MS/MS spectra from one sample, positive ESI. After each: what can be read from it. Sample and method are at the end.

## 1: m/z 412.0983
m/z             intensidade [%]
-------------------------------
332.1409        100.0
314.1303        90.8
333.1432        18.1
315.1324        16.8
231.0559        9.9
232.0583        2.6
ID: Tentatively sulfociprofloxacin, O=C(O)c1cn(C2CC2)c2cc(N3CCN(S(=O)(=O)O)CC3)c(F)cc2c1=O (C17H18FN3O6S, [M+H]+). Class: Quinolines and derivatives. Confidence 0.69. Retention time: 253 s.
Fragment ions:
- 332.1409 C17H19FN3O3+ (SO3 lost)
- 314.1303 C17H17FN3O2+ (H2O4S lost)
Structure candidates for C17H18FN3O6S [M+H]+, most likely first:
- sulfociprofloxacin, O=C(O)c1cn(C2CC2)c2cc(N3CCN(S(=O)(=O)O)CC3)c(F)cc2c1=O: 0.69
- other: 0.31

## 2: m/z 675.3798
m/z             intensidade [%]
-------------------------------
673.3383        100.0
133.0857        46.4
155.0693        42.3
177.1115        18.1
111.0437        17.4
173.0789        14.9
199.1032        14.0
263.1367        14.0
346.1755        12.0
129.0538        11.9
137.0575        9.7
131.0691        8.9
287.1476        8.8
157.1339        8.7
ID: Ion C30H59O16+, likely [M+H]+ of C30H58O16; structure open. A better scan would help confirm this. Confidence 0.80. Retention time: 250 s.
Fragment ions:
- 346.1755 C20H26O5+•
- 287.1476 C14H23O6+
- 177.1115 C8H17O4+
- 155.0693 C8H11O3+
- 133.0857 C6H13O3+
- 131.0691 C6H11O3+
- 129.0538 C6H9O3+
- 111.0437 C6H7O2+
Structure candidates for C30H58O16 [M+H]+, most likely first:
- O=C(CCCCC(=O)OCCOCCOCCOCCOCCOCCO)OCCOCCOCCOCCOCCOCCO (in silico): 0.05
- O=C(O)CCCCC(=O)OCCOCCOCCOCCOCCOCCOCCOCCOCCOCCOCCOCCO: 0.03
- OCCOCCOCCOCCOCCOCCOC1COC2C(OCCOCCOCCOCCOCCOCCO)COC12 (in silico): 0.03
- other: 0.89

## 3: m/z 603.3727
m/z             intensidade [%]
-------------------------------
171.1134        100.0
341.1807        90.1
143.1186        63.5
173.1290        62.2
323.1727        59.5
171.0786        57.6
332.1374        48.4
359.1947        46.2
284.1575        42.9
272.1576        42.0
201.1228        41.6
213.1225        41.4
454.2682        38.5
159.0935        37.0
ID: Ion formula probably C27H51N6O9+. A better scan would help confirm this. Confidence 0.69. Retention time: 255 s.
Fragment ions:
- 454.2682 C26H36N3O4+
- 359.1947 C17H29NO7+•
- 272.1576 C10H20N6O3+•
- 213.1225 C10H17N2O3+
- 201.1228 C9H17N2O3+
- 173.1290 C8H17N2O2+
- 171.1134 C8H15N2O2+
- 171.0786 C10H9N3+•

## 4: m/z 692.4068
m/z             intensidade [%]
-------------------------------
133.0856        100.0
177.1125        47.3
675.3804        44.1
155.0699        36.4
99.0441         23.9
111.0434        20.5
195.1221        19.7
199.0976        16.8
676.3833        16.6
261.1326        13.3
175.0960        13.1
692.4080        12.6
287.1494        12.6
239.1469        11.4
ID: Ion formula probably C30H62NO16+. Confidence 0.52. Retention time: 250 s.
Fragment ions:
- 692.4080 precursor
- 675.3804 C30H59O16+ (NH3 lost)
- 287.1494 C14H23O6+
- 261.1326 C12H21O6+
- 195.1221 C8H19O5+
- 177.1125 C8H17O4+
- 175.0960 C8H15O4+
- 155.0699 C8H11O3+
- 133.0856 C6H13O3+
- 111.0434 C6H7O2+
- 99.0441 C5H7O2+

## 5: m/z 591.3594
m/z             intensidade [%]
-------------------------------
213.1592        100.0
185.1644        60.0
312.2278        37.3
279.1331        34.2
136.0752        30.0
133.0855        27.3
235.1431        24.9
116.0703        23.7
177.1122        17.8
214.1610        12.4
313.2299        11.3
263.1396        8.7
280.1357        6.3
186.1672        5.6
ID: Ion formula probably C26H55O14+. A better scan would help confirm this. Much of the strong signal is not assigned to this ion. Retention time: 244 s.

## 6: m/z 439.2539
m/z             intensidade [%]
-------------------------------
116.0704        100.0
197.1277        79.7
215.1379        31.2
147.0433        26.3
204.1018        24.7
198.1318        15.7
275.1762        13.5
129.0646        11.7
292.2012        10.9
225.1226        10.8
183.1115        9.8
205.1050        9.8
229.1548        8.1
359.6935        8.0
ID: Ion formula probably C21H35N4O6+. Confidence 0.53. Retention time: 244 s.
Fragment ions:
- 292.2012 C16H26N3O2+
- 275.1762 C16H23N2O2+
- 229.1548 C11H21N2O3+
- 225.1226 C11H17N2O3+
- 215.1379 C10H19N2O3+
- 204.1018 C12H14NO2+
- 197.1277 C10H17N2O2+
- 183.1115 C9H15N2O2+
- 147.0433 C9H7O2+
- 116.0704 C5H10NO2+

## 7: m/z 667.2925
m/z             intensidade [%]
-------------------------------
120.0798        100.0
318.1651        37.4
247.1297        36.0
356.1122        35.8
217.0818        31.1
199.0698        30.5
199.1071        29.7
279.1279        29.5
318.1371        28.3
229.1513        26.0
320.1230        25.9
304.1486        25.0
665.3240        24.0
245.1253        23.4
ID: Fragments with one fitting formula: 120.0798 C8H10N+. Possible markers: 120.0798 (phenylalanine immonium). No formula scored well. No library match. Retention time: 247 s.

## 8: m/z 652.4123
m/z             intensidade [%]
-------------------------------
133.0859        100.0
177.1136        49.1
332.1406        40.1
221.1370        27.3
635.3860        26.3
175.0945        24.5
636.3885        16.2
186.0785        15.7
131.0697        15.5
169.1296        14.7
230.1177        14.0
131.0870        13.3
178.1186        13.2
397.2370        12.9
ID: Ion formula probably C28H62NO15+. Retention time: 253 s.

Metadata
Listed for the study as a whole: Homo sapiens, Rattus norvegicus
Mass spectrometer: maXis
Preparation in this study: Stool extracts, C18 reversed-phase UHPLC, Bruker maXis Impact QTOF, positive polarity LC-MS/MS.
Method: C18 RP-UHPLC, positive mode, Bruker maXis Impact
Material: stool
Dataset: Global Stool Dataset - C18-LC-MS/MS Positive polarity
Tags: Stool
